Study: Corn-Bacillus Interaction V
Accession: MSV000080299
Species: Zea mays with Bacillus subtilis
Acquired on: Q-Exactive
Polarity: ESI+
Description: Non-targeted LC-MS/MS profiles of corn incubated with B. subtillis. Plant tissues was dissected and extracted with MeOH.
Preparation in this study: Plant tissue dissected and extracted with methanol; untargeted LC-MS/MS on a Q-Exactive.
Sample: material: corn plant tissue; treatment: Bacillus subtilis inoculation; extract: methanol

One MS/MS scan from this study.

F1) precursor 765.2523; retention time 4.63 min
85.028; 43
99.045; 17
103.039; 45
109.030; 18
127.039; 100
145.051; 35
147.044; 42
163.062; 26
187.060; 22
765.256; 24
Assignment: Best ion formula, uncertain: C41H42NaO13+. This ion alone may not settle the call. (p = 0.80).
Peaks: 85.028 = C4H5O2+ | 99.045 = C5H7O2+ | 103.039 = C4H7O3+ | 127.039 = C6H7O3+ | 147.044 = C9H7O2+ | 187.060 = C8H11O5+ | 765.256 = precursor
